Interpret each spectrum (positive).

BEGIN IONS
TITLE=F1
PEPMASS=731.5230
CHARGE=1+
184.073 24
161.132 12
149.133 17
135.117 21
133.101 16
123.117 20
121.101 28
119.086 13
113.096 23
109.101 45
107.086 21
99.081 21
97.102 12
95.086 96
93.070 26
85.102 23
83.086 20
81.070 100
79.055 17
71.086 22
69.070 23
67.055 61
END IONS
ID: Fragments with one fitting formula: 149.133 C11H17+, 133.101 C10H13+, 119.086 C9H11+, 113.096 C7H13O+, 109.101 C8H13+, 107.086 C8H11+, 99.081 C6H11O+, 97.102 C7H13+, 95.086 C7H11+, 93.070 C7H9+, 85.102 C6H13+, 83.086 C6H11+, 81.070 C6H9+, 79.055 C6H7+, 71.086 C5H11+, 69.070 C5H9+, 67.055 C5H7+. Eluted at 8.0 min.

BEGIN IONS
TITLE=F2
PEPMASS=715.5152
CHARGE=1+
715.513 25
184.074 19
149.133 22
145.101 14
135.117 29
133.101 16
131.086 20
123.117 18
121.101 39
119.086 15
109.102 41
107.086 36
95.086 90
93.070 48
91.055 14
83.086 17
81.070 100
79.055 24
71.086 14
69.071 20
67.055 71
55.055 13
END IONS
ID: Fragments with one fitting formula: 149.133 C11H17+, 145.101 C11H13+, 133.101 C10H13+, 131.086 C10H11+, 119.086 C9H11+, 109.102 C8H13+, 107.086 C8H11+, 95.086 C7H11+, 93.070 C7H9+, 91.055 C7H7+, 83.086 C6H11+, 81.070 C6H9+, 79.055 C6H7+, 71.086 C5H11+, 69.071 C5H9+. Eluted at 8.0 min.

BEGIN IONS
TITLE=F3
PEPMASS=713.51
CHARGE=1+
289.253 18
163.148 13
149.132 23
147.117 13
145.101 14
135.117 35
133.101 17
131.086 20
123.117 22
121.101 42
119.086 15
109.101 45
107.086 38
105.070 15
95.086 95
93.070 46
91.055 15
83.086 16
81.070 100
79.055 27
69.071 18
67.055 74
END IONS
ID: Fragments with one fitting formula: 163.148 C12H19+, 149.132 C11H17+, 147.117 C11H15+, 145.101 C11H13+, 133.101 C10H13+, 131.086 C10H11+, 119.086 C9H11+, 109.101 C8H13+, 107.086 C8H11+, 105.070 C8H9+, 95.086 C7H11+, 93.070 C7H9+, 91.055 C7H7+, 83.086 C6H11+, 81.070 C6H9+, 79.055 C6H7+, 69.071 C5H9+, 67.055 C5H7+. Eluted at 8.0 min.

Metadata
Organism: Euphorbiaceae
Instrument: Q-Exactive Plus
Preparation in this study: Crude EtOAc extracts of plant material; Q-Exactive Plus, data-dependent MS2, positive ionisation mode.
Extract: ethyl acetate
Setting: New Caledonia
Material: plant crude extract
Method: Q-Exactive Plus, ddMS2, positive mode
Title: New Caledonian Euphorbiaceae part1
Keywords: euphorbiaceae, new-caledonia
